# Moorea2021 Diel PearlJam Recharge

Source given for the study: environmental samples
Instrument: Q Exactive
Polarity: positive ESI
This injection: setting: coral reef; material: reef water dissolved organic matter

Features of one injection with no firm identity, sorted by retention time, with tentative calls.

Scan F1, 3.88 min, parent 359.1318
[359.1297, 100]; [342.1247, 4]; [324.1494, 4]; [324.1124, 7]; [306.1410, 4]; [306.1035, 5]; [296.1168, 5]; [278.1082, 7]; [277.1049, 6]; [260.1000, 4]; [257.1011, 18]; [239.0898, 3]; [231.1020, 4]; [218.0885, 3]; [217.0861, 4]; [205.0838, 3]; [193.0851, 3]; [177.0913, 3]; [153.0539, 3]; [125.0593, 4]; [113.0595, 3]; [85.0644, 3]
Small ions: 113.0595 C6H9O2+, 85.0644 C5H9O+.

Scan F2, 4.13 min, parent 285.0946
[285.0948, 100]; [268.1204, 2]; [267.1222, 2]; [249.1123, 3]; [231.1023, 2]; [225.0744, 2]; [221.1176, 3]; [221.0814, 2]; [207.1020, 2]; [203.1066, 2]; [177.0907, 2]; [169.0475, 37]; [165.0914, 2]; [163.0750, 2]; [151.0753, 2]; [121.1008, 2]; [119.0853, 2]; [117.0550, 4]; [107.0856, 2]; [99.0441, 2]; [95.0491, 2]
Ion formula probably C11H18NaO7+.
Assigned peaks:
- 95.0491: C6H7O+
- 99.0441: C5H7O2+
- 107.0856: C8H11+
- 117.0550: C5H9O3+
- 119.0853: C9H11+
- 121.1008: C9H13+
- 151.0753: C9H11O2+
- 163.0750: C10H11O2+
- 165.0914: C10H13O2+
- 169.0475: C6H10NaO4+
- 225.0744: C9H14NaO5+ (loss of C2H4O2)
- 285.0948: C11H18NaO7+ precursor

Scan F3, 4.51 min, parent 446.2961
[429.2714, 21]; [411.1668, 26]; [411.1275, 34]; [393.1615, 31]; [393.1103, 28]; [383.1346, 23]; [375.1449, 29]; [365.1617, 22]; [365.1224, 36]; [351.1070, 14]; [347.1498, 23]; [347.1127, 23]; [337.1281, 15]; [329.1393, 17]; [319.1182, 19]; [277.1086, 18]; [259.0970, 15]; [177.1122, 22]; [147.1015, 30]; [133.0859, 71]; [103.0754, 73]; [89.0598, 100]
C19H44NO10+; most likely C19H40O10 as [M+NH4]+. No structure assigned. Some main peaks are unassigned, so the spectrum may be mixed.

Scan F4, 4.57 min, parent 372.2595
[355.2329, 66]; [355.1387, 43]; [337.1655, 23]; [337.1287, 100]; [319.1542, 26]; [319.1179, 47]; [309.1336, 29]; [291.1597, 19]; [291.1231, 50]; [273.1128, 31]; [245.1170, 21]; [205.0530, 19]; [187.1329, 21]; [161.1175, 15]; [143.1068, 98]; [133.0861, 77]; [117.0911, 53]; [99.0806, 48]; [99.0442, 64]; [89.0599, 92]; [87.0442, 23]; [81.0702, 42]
C16H38NO8+; most likely C16H34O8 as [M+NH4]+. No structure assigned.
Assigned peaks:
- 81.0702: C6H9+
- 87.0442: C4H7O2+
- 89.0599: C4H9O2+
- 99.0442: C5H7O2+
- 99.0806: C6H11O+
- 117.0911: C6H13O2+
- 133.0861: C6H13O3+
- 143.1068: C8H15O2+
- 161.1175: C8H17O3+
- 187.1329: C10H19O3+
- 355.2329: C16H35O8+ (loss of NH3)

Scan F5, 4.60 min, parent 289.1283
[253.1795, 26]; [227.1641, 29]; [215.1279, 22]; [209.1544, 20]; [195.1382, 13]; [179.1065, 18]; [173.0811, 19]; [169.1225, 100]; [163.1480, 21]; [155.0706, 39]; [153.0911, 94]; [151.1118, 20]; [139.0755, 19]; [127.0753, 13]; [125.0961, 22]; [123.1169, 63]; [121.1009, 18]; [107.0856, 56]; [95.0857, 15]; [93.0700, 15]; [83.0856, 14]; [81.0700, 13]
Neutral losses: C2H2O3 to 215.1279, C6H10O5 to 127.0753. Tentative formulas, best first: C13H21O7+, score 0.85. Top candidate: [M+H]+ of C13H20O7. Assuming C13H21O7+: main product ions: 215.1279 C11H19O4+, 179.1065 C11H15O2+, 173.0811 C8H13O4+, 169.1225 C10H17O2+, 155.0706 C8H11O3+, 153.0911 C9H13O2+, 151.1118 C10H15O+, 139.0755 C8H11O2+, 127.0753 C7H11O2+, 125.0961 C8H13O+, 123.1169 C9H15+, 121.1009 C9H13+, 107.0856 C8H11+, 95.0857 C7H11+, 93.0700 C7H9+, 83.0856 C6H11+, 81.0700 C6H9+.

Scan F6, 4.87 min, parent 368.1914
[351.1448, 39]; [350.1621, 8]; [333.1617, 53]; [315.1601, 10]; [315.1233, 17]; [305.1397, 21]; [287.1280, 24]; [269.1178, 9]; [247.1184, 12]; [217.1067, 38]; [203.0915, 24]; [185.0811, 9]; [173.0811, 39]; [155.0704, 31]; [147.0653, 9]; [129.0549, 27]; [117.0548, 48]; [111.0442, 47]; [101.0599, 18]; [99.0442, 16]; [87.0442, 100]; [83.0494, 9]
Ion formula probably C15H30NO9+.
Assigned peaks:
- 83.0494: C5H7O+
- 87.0442: C4H7O2+
- 99.0442: C5H7O2+
- 101.0599: C5H9O2+
- 111.0442: C6H7O2+
- 117.0548: C5H9O3+
- 129.0549: C6H9O3+
- 147.0653: C6H11O4+
- 155.0704: C8H11O3+
- 173.0811: C8H13O4+
- 185.0811: C9H13O4+
- 203.0915: C9H15O5+
- 217.1067: C10H17O5+
- 247.1184: C11H19O6+

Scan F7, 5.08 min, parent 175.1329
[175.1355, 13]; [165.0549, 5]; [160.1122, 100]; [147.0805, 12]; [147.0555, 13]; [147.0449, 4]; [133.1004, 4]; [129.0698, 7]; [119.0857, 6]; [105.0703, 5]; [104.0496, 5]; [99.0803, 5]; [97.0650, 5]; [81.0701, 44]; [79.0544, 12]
Ion formula probably C9H19O3+.

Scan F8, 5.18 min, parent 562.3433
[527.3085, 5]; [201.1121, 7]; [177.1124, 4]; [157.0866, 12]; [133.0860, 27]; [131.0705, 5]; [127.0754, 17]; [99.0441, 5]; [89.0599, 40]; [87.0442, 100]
C24H52NO13+; most likely C24H48O13 as [M+NH4]+. No structure assigned.
Assigned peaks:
- 87.0442: C4H7O2+
- 89.0599: C4H9O2+
- 99.0441: C5H7O2+
- 127.0754: C7H11O2+
- 131.0705: C6H11O3+
- 133.0860: C6H13O3+
- 157.0866: C8H13O3+
- 177.1124: C8H17O4+
- 201.1121: C10H17O4+
- 527.3085: C24H47O12+ (loss of H2O + NH3)

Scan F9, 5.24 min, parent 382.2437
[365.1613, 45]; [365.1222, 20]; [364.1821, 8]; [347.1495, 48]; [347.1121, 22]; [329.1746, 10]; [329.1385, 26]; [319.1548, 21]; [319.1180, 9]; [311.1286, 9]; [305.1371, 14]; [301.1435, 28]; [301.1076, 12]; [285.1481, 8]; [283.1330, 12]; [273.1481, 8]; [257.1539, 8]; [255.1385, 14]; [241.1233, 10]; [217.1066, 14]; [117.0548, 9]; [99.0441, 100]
Small ions: 117.0548 C5H9O3+, 99.0441 C5H7O2+.

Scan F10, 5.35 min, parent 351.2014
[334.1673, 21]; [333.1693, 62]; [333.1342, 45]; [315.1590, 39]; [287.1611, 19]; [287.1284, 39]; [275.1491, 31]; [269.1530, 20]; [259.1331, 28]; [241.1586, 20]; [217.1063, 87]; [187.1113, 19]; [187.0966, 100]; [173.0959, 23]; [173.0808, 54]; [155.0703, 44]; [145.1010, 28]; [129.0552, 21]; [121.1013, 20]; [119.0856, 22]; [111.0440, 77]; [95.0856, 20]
Ion formula probably C16H31O8+.
Assigned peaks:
- 95.0856: C7H11+
- 111.0440: C6H7O2+
- 119.0856: C9H11+
- 121.1013: C9H13+
- 129.0552: C6H9O3+
- 145.1010: C11H13+
- 155.0703: C8H11O3+
- 173.0808: C8H13O4+
- 173.0959: C12H13O+
- 187.0966: C9H15O4+
- 187.1113: C13H15O+
- 217.1063: C10H17O5+
- 275.1491: C13H23O6+ (loss of C3H8O2)

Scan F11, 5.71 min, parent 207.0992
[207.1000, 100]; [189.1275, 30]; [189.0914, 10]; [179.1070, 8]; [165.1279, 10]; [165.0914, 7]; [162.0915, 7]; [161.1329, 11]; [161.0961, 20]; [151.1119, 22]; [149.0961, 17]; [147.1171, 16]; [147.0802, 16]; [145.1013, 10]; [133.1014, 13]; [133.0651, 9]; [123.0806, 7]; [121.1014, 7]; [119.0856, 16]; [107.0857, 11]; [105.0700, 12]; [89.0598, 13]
C10H16NaO3+; most likely C10H16O3 as [M+Na]+. No structure assigned. Another ion of the same compound would help confirm this.
Assigned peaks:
- 89.0598: C4H9O2+
- 105.0700: C8H9+
- 107.0857: C8H11+
- 119.0856: C9H11+ (loss of CH5NaO3)
- 121.1014: C9H13+ (loss of CH3NaO3)
- 123.0806: C8H11O+ (loss of C2H5NaO2)
- 133.0651: C9H9O+ (loss of CH7NaO2)
- 133.1014: C10H13+ (loss of H3NaO3)
- 147.0802: C10H11O+ (loss of H5NaO2)
- 149.0961: C10H13O+ (loss of H3NaO2)
- 165.0914: C10H13O2+ (loss of H3NaO)
- 207.1000: C10H16NaO3+ precursor

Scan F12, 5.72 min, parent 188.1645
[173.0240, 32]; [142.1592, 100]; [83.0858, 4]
Tentatively 2-Aminodecanoic acid, CCCCCCCCC(N)C(=O)O (C10H21NO2, [M+H]+). Class: Carboxylic acids and derivatives.
Assigned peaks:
- 83.0858: C6H11+
- 142.1592: C9H20N+ (loss of CH2O2)
Structure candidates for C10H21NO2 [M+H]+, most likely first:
- 2-Aminodecanoic acid, CCCCCCCCC(N)C(=O)O 0.51
- something else 0.49

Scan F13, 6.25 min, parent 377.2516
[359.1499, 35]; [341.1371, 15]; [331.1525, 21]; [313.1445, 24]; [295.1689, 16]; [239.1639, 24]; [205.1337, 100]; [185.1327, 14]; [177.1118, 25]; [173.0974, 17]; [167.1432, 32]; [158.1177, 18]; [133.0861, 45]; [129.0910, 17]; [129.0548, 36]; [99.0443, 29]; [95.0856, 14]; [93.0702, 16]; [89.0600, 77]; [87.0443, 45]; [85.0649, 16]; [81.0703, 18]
Small ions: 167.1432 C11H19O+, 158.1177 C8H16NO2+, 133.0861 C6H13O3+, 129.0910 C7H13O2+, 129.0548 C6H9O3+, 99.0443 C5H7O2+, 95.0856 C7H11+, 93.0702 C7H9+, 89.0600 C4H9O2+, 87.0443 C4H7O2+, 85.0649 C5H9O+, 81.0703 C6H9+. Commonly read as 133.0861 (polyethylene glycol unit), 89.0600 (polyethylene glycol unit), though other structures fit.

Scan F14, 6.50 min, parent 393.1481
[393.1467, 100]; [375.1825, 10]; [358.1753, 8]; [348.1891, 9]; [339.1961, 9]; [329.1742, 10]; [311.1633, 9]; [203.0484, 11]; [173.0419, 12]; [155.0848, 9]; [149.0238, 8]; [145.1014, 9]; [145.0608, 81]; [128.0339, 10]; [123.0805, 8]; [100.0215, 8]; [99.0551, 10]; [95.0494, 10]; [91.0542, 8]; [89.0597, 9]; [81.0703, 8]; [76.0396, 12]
Small ions: 145.1014 C11H13+, 145.0608 C5H9N2O3+, 128.0339 C5H6NO3+, 123.0805 C8H11O+, 99.0551 C4H7N2O+, 95.0494 C6H7O+, 91.0542 C7H7+, 89.0597 C4H9O2+, 81.0703 C6H9+, 76.0396 C2H6NO2+. Tentative formulas, best first: C19H25N2O5S+, score 0.38.

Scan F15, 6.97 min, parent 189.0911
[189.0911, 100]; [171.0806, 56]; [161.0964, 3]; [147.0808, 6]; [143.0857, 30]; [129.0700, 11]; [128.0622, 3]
C12H13O2+; most likely C12H12O2 as [M+H]+. No structure assigned.
Assigned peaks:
- 129.0700: C10H9+ (loss of C2H4O2)
- 143.0857: C11H11+ (loss of CH2O2)
- 147.0808: C10H11O+ (loss of C2H2O)
- 161.0964: C11H13O+ (loss of CO)
- 171.0806: C12H11O+ (loss of H2O)
- 189.0911: C12H13O2+ precursor
